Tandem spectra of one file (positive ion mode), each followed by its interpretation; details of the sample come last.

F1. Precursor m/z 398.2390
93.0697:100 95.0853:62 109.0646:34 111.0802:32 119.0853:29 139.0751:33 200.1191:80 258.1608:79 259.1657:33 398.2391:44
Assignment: Fragments with one fitting formula: 139.0751 C8H11O2+, 119.0853 C9H11+, 111.0802 C7H11O+, 109.0646 C7H9O+, 95.0853 C7H11+, 93.0697 C7H9+. Formula: undetermined. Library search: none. Elutes at 5.2 min.

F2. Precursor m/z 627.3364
70.0650:100[C4H8N+] 71.0683:2 105.0696:2 116.0703:4 144.1016:2 264.1223:4 331.1230:11 332.1262:8 411.1902:75[C23H27N2O5+] 412.1935:10
Assignment: Tentative composition C31H48N4NaO8+. This ion alone may not settle the call. Elutes at 5.2 min.

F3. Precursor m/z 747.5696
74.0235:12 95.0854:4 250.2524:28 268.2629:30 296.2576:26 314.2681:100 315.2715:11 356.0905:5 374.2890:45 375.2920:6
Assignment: Fragments with one fitting formula: 74.0235 C2H4NO2+. Ranked ion formulas (unconfirmed): C40H79N2O10+ 0.14. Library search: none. Elutes at 5.6 min.

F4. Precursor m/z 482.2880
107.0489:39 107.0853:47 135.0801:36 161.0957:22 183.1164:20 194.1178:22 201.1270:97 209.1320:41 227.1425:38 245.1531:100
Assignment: Fragments with one fitting formula: 135.0801 C9H11O+, 107.0853 C8H11+, 107.0489 C7H7O+. Ranked ion formulas (unconfirmed): C29H40NO5+ 0.22. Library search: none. Elutes at 5.6 min.

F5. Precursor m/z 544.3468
154.0494:31[C7H8NO3+] 228.0860:56[C10H14NO5+] 246.0964:40[C10H16NO6+] 392.2779:42[C23H38NO4+] 466.3146:39[C26H44NO6+ (loss of C2H6O3)] 480.3307:31[C27H46NO6+ (loss of CH2O2 + H2O)] 498.3412:23[C27H48NO7+ (loss of CH2O2)] 508.3256:23[C28H46NO7+ (loss of 2 H2O)] 526.3359:100[C28H48NO8+ (loss of H2O)] 544.3523:43[C28H50NO9+ precursor]
Assignment: Likely formula C28H49NO9 ([M+H]+, ion C28H50NO9+). Elutes at 5.7 min.

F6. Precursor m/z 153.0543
79.0541:17[C6H7+ (loss of C2H2O3)] 97.0646:17[C6H9O+ (loss of C2O2)] 107.0489:15[C7H7O+ (loss of CH2O2)] 107.0853:34 110.0598:43 111.0801:14 121.0281:100[C7H5O2+ (loss of CH4O)] 125.0594:20[C7H9O2+ (loss of CO)] 135.0801:16 153.0543:34[C8H9O3+ precursor]
Assignment: Likely formula C8H8O3 ([M+H]+, ion C8H9O3+). Elutes at 5.7 min.

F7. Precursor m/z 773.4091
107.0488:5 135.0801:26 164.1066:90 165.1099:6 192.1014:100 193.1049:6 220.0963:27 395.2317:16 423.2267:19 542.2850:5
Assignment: Fragments with one fitting formula: 164.1066 C10H14NO+, 135.0801 C9H11O+. Formula: undetermined. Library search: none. Elutes at 5.8 min.

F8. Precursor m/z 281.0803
67.0542:32[C5H7+] 81.0697:41[C6H9+] 88.0213:33[C3H6NS+] 95.0853:40[C7H11+] 116.0526:100[C5H10NS+] 135.0801:36[C9H11O+] 148.0246:28[C5H10NS2+] 161.0593:33 179.0699:31 208.0962:23
Assignment: Likely formula C10H20N2OS3 ([M+H]+, ion C10H21N2OS3+). This scan alone may not settle the call. Elutes at 5.9 min.
Chance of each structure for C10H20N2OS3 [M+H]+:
S-(diethylcarbamothioylsulfanyl) N,N-diethylcarbamothioate, CCN(CC)C(=O)SSC(=S)N(CC)CC, p=38%
none of these, p=62%

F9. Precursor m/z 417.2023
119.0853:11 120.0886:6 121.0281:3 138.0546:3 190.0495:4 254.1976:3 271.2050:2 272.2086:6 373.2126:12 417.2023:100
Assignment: Mass differences fit CO2 to 373.2126. Fragments with one fitting formula: 138.0546 C7H8NO2+, 119.0853 C9H11+. Ranked ion formulas (unconfirmed): C22H29N2O6+ 0.15. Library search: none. Elutes at 6.0 min.

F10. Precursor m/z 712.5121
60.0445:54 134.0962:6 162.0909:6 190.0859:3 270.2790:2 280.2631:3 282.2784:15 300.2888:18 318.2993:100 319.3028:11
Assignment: Ranked ion formulas (unconfirmed): C43H70NO7+ 0.63. Top candidate: [M+H]+ of C43H69NO7. If C43H70NO7+: fragment formulas: 318.2993 C18H40NO3+, 300.2888 C18H38NO2+, 282.2784 C18H36NO+, 162.0909 C10H12NO+, 134.0962 C9H12N+, 60.0445 C2H6NO+. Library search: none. Elutes at 6.0 min.

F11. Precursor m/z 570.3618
158.0807:49[C7H12NO3+] 179.0698:96[C10H11O3+] 250.2522:59[C17H32N+] 268.2628:73[C17H34NO+] 314.2679:68[C18H36NO3+] 350.3040:51[C22H40NO2+] 378.2991:54[C23H40NO3+] 396.3095:100[C23H42NO4+] 510.3412:65[C28H48NO7+ (loss of C2H4O2)] 570.3616:48[C30H52NO9+ precursor]
Assignment: Tentative composition C30H52NO9+. Elutes at 6.1 min.

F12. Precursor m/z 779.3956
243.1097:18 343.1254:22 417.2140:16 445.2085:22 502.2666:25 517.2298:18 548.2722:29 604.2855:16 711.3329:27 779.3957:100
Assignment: Mass differences fit C5H8 to 711.3329. Formula: undetermined. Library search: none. Elutes at 6.1 min.

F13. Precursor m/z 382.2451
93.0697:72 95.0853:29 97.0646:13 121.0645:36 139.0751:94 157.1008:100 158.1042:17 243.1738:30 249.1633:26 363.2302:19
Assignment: Fragments with one fitting formula: 157.1008 C12H13+, 139.0751 C8H11O2+, 121.0645 C8H9O+, 97.0646 C6H9O+, 95.0853 C7H11+, 93.0697 C7H9+. Formula: undetermined. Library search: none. Elutes at 6.1 min.

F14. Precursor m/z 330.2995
57.0701:19[C4H9+] 71.0854:18[C5H11+] 74.0599:80[C3H8NO+] 88.0391:48[C3H6NO2+] 95.0854:25[C7H11+] 109.1010:21[C8H13+] 266.2838:100[C18H36N+ (loss of CH2O2 + H2O)] 284.2941:71[C18H38NO+ (loss of CH2O2)] 312.2890:55[C19H38NO2+ (loss of H2O)] 330.3003:47[C19H40NO3+ precursor]
Assignment: Tentatively 2-(hexadecylamino)-3-hydroxypropanoic acid, CCCCCCCCCCCCCCCCNC(CO)C(=O)O or a related isomer (C19H39NO3, [M+H]+). Elutes at 6.4 min.

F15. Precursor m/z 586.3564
97.0647:28[C6H9O+] 99.0439:49[C5H7O2+] 154.0495:23[C7H8NO3+] 228.0862:38[C10H14NO5+] 246.0965:31[C10H16NO6+] 324.2524:31[C19H34NO3+] 392.2778:33[C23H38NO4+] 466.3148:38[C26H44NO6+] 526.3364:100[C28H48NO8+ (loss of C2H4O2)] 586.3561:28[C30H52NO10+ precursor]
Assignment: Likely formula C30H51NO10 ([M+H]+, ion C30H52NO10+). Elutes at 6.4 min.

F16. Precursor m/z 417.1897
55.0181:27[C3H3O+] 111.0802:100[C7H11O+] 250.2524:21 268.2628:20 285.1116:36[C17H17O4+] 299.0909:30[C17H15O5+] 338.2681:34 356.2785:25 367.1526:20[C22H23O5+ (loss of CH6O2)] 385.1631:34[C22H25O6+ (loss of CH4O)]
Assignment: Tentative composition C23H29O7+. Elutes at 6.5 min.

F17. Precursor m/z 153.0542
79.0541:21[C6H7+ (loss of C2H2O3)] 93.0697:22 107.0853:82 110.0598:51 111.0801:20 121.0281:100[C7H5O2+ (loss of CH4O)] 125.0595:21[C7H9O2+ (loss of CO)] 135.0802:23 136.0390:20 153.0544:34[C8H9O3+ precursor]
Assignment: Likely formula C8H8O3 ([M+H]+, ion C8H9O3+). Elutes at 6.5 min.

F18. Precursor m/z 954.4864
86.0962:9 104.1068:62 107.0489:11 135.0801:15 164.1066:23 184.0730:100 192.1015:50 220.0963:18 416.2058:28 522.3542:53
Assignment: Fragments with one fitting formula: 164.1066 C10H14NO+, 135.0801 C9H11O+, 107.0489 C7H7O+, 104.1068 C5H14NO+, 86.0962 C5H12N+. Formula: undetermined. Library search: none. Elutes at 6.7 min.

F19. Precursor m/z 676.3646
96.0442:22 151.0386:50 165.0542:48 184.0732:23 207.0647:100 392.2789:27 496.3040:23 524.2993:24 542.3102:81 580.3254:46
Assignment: Fragments with one fitting formula: 96.0442 C5H6NO+. Ranked ion formulas (unconfirmed): C34H55NNaO11+ 0.11. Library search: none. Elutes at 6.7 min.

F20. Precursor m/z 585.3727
81.0697:16[C6H9+] 96.0442:100[C5H6NO+] 108.0442:19[C6H6NO+] 121.0282:31[C7H5O2+] 328.2625:31[C22H34NO+] 374.2679:55[C23H36NO3+] 392.2780:32[C23H38NO4+] 416.2785:38 434.2890:54[C25H40NO5+] 508.3251:24[C28H46NO7+ (loss of C2H7NO2)]
Assignment: Tentative composition C30H53N2O9+. Elutes at 6.8 min.

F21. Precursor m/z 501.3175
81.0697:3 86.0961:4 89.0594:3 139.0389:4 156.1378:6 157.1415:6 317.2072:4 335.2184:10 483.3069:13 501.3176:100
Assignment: Mass differences fit H2O to 483.3069. Fragments with one fitting formula: 156.1378 C9H18NO+, 139.0389 C7H7O3+, 89.0594 C4H9O2+, 86.0961 C5H12N+, 81.0697 C6H9+. Formula: undetermined. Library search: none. Elutes at 6.8 min.

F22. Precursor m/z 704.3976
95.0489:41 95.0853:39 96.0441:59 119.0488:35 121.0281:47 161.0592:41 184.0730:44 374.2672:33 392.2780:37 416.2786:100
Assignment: Fragments with one fitting formula: 96.0441 C5H6NO+, 95.0853 C7H11+, 95.0489 C6H7O+. Ranked ion formulas (unconfirmed): C38H58NO11+ 0.36. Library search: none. Elutes at 6.9 min.

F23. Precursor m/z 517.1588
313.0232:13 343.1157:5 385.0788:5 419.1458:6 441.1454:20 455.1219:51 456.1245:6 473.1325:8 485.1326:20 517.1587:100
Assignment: Mass differences fit CH4O to 485.1326. Formula: undetermined. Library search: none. Elutes at 7.1 min.

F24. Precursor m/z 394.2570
69.0698:26[C5H9+] 93.0697:29[C7H9+] 105.0697:20[C8H9+] 107.0489:79[C7H7O+] 121.1010:34 123.0801:25[C8H11O+] 147.0801:74[C10H11O+] 149.0958:100[C10H13O+] 165.0907:38[C10H13O2+] 195.1376:34[C12H19O2+]
Assignment: Tentative composition C22H36NO5+. This ion alone may not settle the call. Elutes at 7.2 min.

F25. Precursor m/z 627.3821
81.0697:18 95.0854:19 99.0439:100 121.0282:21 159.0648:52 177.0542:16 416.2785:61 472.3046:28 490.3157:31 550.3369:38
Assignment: Fragments with one fitting formula: 159.0648 C7H11O4+, 99.0439 C5H7O2+, 95.0854 C7H11+, 81.0697 C6H9+. Formula: undetermined. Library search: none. Elutes at 7.3 min.

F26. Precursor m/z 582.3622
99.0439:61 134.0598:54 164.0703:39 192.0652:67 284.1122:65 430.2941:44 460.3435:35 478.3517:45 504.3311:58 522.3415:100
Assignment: Mass differences fit C2H4O2 to 522.3415. Ranked ion formulas (unconfirmed): C31H52NO9+ 0.82. If C31H52NO9+: assigned ions: 522.3415 C29H48NO7+, 504.3311 C29H46NO6+, 478.3517 C28H48NO5+, 430.2941 C26H40NO4+, 284.1122 C13H18NO6+, 192.0652 C10H10NO3+, 164.0703 C9H10NO2+, 99.0439 C5H7O2+. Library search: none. Elutes at 7.3 min.

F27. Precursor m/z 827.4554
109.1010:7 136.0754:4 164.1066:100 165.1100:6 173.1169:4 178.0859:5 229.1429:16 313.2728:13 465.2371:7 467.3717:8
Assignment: Fragments with one fitting formula: 164.1066 C10H14NO+, 109.1010 C8H13+. Formula: undetermined. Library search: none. Elutes at 7.3 min.

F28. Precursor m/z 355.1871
81.0697:17[C6H9+] 95.0853:23[C7H11+] 98.0963:16 109.1009:16[C8H13+] 121.1010:14 136.1118:14 155.1063:15[C9H15O2+] 182.1170:19 200.1277:27 355.1868:100[C20H28NaO4+ precursor]
Assignment: Ion formula C20H28NaO4+; adduct and structure open. This ion alone may not settle the call. Elutes at 7.5 min.

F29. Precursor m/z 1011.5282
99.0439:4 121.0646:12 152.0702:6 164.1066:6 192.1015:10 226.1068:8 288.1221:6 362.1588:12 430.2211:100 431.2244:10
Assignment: Fragments with one fitting formula: 164.1066 C10H14NO+, 152.0702 C8H10NO2+, 121.0646 C8H9O+. Formula: undetermined. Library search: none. Elutes at 7.5 min.

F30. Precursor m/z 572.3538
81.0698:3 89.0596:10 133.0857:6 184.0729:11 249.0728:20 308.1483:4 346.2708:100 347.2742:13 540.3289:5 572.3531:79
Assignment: Fragments with one fitting formula: 133.0857 C6H13O3+, 89.0596 C4H9O2+. Ranked ion formulas (unconfirmed): C31H51NNaO7+ 0.16. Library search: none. Elutes at 7.6 min.

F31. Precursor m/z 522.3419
99.0438:8[C5H7O2+] 121.0282:41[C7H5O2+] 123.0437:9[C7H7O2+] 125.0594:7[C7H9O2+] 131.0701:5[C6H11O3+] 139.0387:12[C7H7O3+] 151.0387:9[C8H7O3+] 153.0543:100[C8H9O3+] 177.0542:19[C10H9O3+] 195.0649:9[C10H11O4+]
Assignment: Tentative composition C29H48NO7+. Elutes at 7.8 min.

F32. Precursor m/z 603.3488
69.0698:4[C5H9+] 81.0697:5[C6H9+] 95.0853:5[C7H11+] 217.0468:6[C10H10NaO4+] 221.0778:4[C10H14NaO4+] 249.0728:65[C11H14NaO5+] 377.2652:49[C21H38NaO4+] 378.2693:5 571.3215:4[C31H48NaO8+ (loss of CH4O)] 603.3486:100[C32H52NaO9+ precursor]
Assignment: Tentative composition C32H52NaO9+. Elutes at 7.9 min.

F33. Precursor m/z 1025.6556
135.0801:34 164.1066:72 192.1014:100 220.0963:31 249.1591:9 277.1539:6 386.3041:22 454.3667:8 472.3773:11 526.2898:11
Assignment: Fragments with one fitting formula: 164.1066 C10H14NO+, 135.0801 C9H11O+. Formula: undetermined. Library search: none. Elutes at 8.0 min.

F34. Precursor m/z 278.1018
81.0697:11[C6H9+] 93.0697:23[C7H9+ from *C=CC=CC=CC] 95.0853:30[C7H11+ from *C=CC=CC=CC] 121.0645:100[C8H9O+] 138.0183:18[C6H4NO3+] 140.0339:27[C6H6NO3+] 156.0287:11[C6H6NO4+] 184.0237:31[C7H6NO5+ from *C(O)=C1C(=O)NC(CC(=O)O)C1=O] 202.0342:25 218.0806:12[C12H12NO3+ from *C1NC(=O)C(=C(O)C=CC=CC=CC)C1=O]
Assignment: Likely MCA17-1, CC=CC=CC=CC(O)=C1C(=O)NC(CC(=O)O)C1=O (C14H15NO5, [M+H]+). Elutes at 8.1 min.
Chance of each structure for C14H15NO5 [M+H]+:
MCA17-1, CC=CC=CC=CC(O)=C1C(=O)NC(CC(=O)O)C1=O, p=73%
none of these, p=27%

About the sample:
Species: Alternaria
Acquired on: Q Exactive
Preparation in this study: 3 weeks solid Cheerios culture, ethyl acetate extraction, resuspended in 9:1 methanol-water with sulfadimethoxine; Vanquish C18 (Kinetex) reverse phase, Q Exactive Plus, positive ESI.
Time: 3 weeks
Material: fungal culture extract
Method: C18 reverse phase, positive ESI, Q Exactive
Extract: ethyl acetate
Study: Chemical and Genetic Fungal Diversity
Tags: LCMS, ALTERNARIA
Repository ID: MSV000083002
